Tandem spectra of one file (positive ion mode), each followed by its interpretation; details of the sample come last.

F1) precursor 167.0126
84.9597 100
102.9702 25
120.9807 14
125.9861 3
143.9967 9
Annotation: Reads as inorganic or metal-containing ion. Elutes at 3.0 min.

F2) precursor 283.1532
121.0282 100 C7H5O2+
139.0388 71 C7H7O3+
175.0752 8
193.0857 33 C11H13O3+ (loss of C4H10O2)
211.0961 2
Annotation: Ion C15H23O5+, likely [M+H]+ of C15H22O5; structure open. Likely class: Benzene and substituted derivatives. Elutes at 3.0 min.

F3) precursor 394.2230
87.0440 5 C4H7O2+
113.0596 100 C6H9O2+
115.0388 20 C5H7O3+
135.0802 31 C9H11O+
159.0651 27 C7H11O4+
203.0911 19 C9H15O5+
209.1170 59 C12H17O3+
359.1696 11
Annotation: [M+NH4]+ of C21H28O6; a weak lead is Bisphenol A bis(2,3-dihydroxypropyl) ether, CC(C)(c1ccc(OCC(O)CO)cc1)c1ccc(OCC(O)CO)cc1 or something close to it. Elutes at 3.2 min.
Possible structures for C21H28O6 [M+NH4]+ (probability): Bisphenol A bis(2,3-dihydroxypropyl) ether, CC(C)(c1ccc(OCC(O)CO)cc1)c1ccc(OCC(O)CO)cc1 0.31; not listed 0.69

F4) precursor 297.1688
81.0700 11 C6H9+
83.0856 4
87.0442 4 C4H7O2+
95.0855 5 C7H11+
101.0596 8 C5H9O2+
107.0852 6 C8H11+
109.0647 11 C7H9O+
109.1011 17 C8H13+
113.0595 6 C6H9O2+
121.1012 4 C9H13+
123.0802 6 C8H11O+
123.1167 65 C9H15+
129.0543 13 C6H9O3+
133.0645 4
133.1012 5 C10H13+
147.0803 4
151.0754 13 C9H11O2+
151.1117 32 C10H15O+
165.0915 7 C10H13O2+
179.0703 4 C10H11O3+
195.1373 4 C12H19O2+
225.1484 5 C13H21O3+ (loss of C3H4O2)
232.9277 9
250.9385 6
253.1073 4
267.1587 100 C15H23O4+ (loss of CH2O)
269.2006 19
297.1681 60 C16H25O5+ precursor
Annotation: Ion formula probably C16H25O5+. Elutes at 3.2 min.

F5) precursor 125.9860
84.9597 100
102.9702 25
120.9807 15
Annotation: Likely calcium adduct ion: CaC3H4NO2+. Elutes at 3.2 min.

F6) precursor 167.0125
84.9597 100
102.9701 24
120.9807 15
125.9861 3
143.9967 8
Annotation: Reads as inorganic or metal-containing ion. Elutes at 3.2 min.

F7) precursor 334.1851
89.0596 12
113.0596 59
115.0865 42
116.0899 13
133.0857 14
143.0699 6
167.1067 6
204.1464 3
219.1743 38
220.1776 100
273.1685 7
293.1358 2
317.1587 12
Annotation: Ion formula C15H28NO7+; adduct and structure open. A better scan would help confirm this. Elutes at 3.2 min.

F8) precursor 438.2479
89.0597 17 C4H9O2+
107.0492 3
113.0596 100 C6H9O2+
115.0391 8 C5H7O3+
119.0492 2
133.0862 3
135.0803 44 C9H11O+
143.0704 6 C7H11O3+
159.0651 3
161.0960 3
173.0959 6 C12H13O+
191.1063 2
203.0910 6 C9H15O5+
209.1171 81 C12H17O3+
247.1175 9 C11H19O6+
253.1431 25 C14H21O4+
Annotation: Ion formula probably C23H36NO7+. Elutes at 3.3 min.
Possible structures for C23H32O7 [M+NH4]+ (probability): COCC(O)COCOCC(O)COc1ccc(C(C)(C)c2ccc(O)cc2)cc1 0.17; not listed 0.83

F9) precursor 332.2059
81.0699 8 C6H9+
89.0597 6 C4H9O2+
101.0960 6 C6H13O+
107.0855 7 C8H11+
109.0649 16 C7H9O+
109.1011 6 C8H13+
113.0595 100 C6H9O2+
114.0629 40
120.0806 6 C8H10N+
123.1167 14 C9H15+
135.1166 8 C10H15+
158.0898 6
163.1116 6 C11H15O+
167.0282 8
181.0855 29 C10H13O3+
191.1067 18
194.1168 24
199.0960 16 C10H15O4+
225.1476 8 C13H21O3+
237.1126 12 C13H17O4+ (loss of C3H13NO2)
242.1537 6 C16H20NO+ (loss of H10O5)
267.1581 7 C15H23O4+ (loss of CH7NO2)
283.1172 34
287.1483 82 C14H23O6+ (loss of C2H7N)
297.1328 32
297.1678 46
314.1392 7
332.2088 15 C16H30NO6+ precursor
Annotation: Ion formula probably C16H30NO6+. Elutes at 3.3 min.

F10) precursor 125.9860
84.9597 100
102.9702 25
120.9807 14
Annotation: Likely calcium adduct ion: CaC3H4NO2+. Elutes at 3.3 min.

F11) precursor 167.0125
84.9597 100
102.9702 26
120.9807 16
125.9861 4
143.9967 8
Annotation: Reads as inorganic or metal-containing ion. Elutes at 3.3 min.

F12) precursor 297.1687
81.0699 13 C6H9+
83.0855 7 C6H11+
85.0283 5 C4H5O2+
87.0440 2
95.0489 2
95.0853 4 C7H11+
99.0438 4 C5H7O2+
101.0595 8 C5H9O2+
107.0853 5 C8H11+
109.0646 8 C7H9O+
109.1010 22 C8H13+
113.0594 4 C6H9O2+
115.0388 3
121.1009 3
123.0805 3
123.1165 88 C9H15+
129.0543 16 C6H9O3+
133.1009 7 C10H13+
151.1115 38 C10H15O+
195.1376 3
201.0752 7 C9H13O5+ (loss of C7H12)
207.1376 5 C13H19O2+ (loss of C3H6O3)
215.0911 4 C10H15O5+ (loss of C6H10)
225.1481 6 C13H21O3+ (loss of C3H4O2)
235.1324 3
241.1066 2
267.1584 77 C15H23O4+ (loss of CH2O)
297.1686 100 C16H25O5+ precursor
Annotation: Ion formula probably C16H25O5+. Elutes at 3.3 min.

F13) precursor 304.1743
89.0597 4
95.0491 2
113.0596 100 C6H9O2+
133.0861 4
153.0905 4
157.0859 6 C8H13O3+
181.0856 5
199.0962 13 C10H15O4+
201.1117 2
263.1238 3
269.1377 2
281.0302 2
287.1482 21 C14H23O6+ (loss of NH3)
Annotation: Ion formula probably C14H26NO6+. Elutes at 3.4 min.

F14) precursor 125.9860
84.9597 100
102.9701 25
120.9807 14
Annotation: Likely calcium adduct ion: CaC3H4NO2+. Elutes at 3.4 min.

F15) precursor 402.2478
89.0596 34 C4H9O2+
93.0698 4 C7H9+
95.0854 6 C7H11+
107.0854 8 C8H11+
113.0595 30 C6H9O2+
121.1009 22 C9H13+
123.0802 8 C8H11O+
133.0857 35 C6H13O3+
149.1323 15 C11H17+
151.0963 42 C6H15O4+
151.1479 13 C11H19+
161.1323 19 C12H17+
163.1482 4 C12H19+
177.1271 100 C12H17O+
179.1427 27 C12H19O+
189.1270 34 C13H17O+
205.1220 47 C13H17O2+
207.1376 67 C13H19O2+
233.1530 5
235.1326 12
249.1481 44
267.1588 10 C15H23O4+
279.1583 25
297.1679 5
339.2167 7 C19H31O5+ (loss of CH5NO2)
355.2110 11 C19H31O6+ (loss of CH5NO)
367.2111 31 C20H31O6+ (loss of H2O + NH3)
385.2222 9 C20H33O7+ (loss of NH3)
Annotation: Ion formula probably C20H36NO7+. Elutes at 3.6 min.

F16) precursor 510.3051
87.0441 3
89.0596 13
91.0540 2
107.0490 4 C7H7O+
113.0595 3
119.0490 2
121.0646 50 C8H9O+
133.0647 3
133.0857 13
135.0802 67 C9H11O+
147.0802 16 C10H11O+
161.0959 97 C11H13O+
163.0749 2
163.1115 4
165.0908 49 C10H13O2+
179.1063 47 C11H15O2+
187.1114 11 C13H15O+
205.1220 80 C13H17O2+
209.1169 17 C12H17O3+
223.1326 100 C13H19O3+
249.1480 26 C15H21O3+
267.1584 47 C15H23O4+
311.1845 10 C17H27O5+
343.1902 5
387.2159 10
431.2421 7 C25H35O6+ (loss of C2H9NO2)
Annotation: [M+NH4]+ of C27H40O8; a weak lead is CC(C)(c1ccc(OCCOCCOCCO)cc1)c1ccc(OCCOCCOCCO)cc1 or something close to it. Elutes at 3.6 min.
Possible structures for C27H40O8 [M+NH4]+ (probability): CC(C)(c1ccc(OCCOCCOCCO)cc1)c1ccc(OCCOCCOCCO)cc1 0.36; not listed 0.64

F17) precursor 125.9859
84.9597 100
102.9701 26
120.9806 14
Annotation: Likely calcium adduct ion: CaC3H4NO2+. Elutes at 3.6 min.

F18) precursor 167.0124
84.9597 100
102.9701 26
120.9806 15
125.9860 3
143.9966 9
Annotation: Reads as inorganic or metal-containing ion. Elutes at 3.6 min.

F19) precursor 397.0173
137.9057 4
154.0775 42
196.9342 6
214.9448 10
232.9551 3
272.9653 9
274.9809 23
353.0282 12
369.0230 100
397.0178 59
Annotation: Mass differences fit CO to 369.0230, CO2 to 353.0282. Tentative formulas, best first: C19H14BrN2O3+ 0.39. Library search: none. Elutes at 3.6 min.

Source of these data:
Species: Homo sapiens
MS platform: Q Exactive
Sample metadata: material: tooth powder; method: C18 reverse phase, ESI positive, Q Exactive; clinical group: no disease reported; extract: methanol-water (1:1)
Project: phase2 1000 teeth
Tags: Teeth, Stains
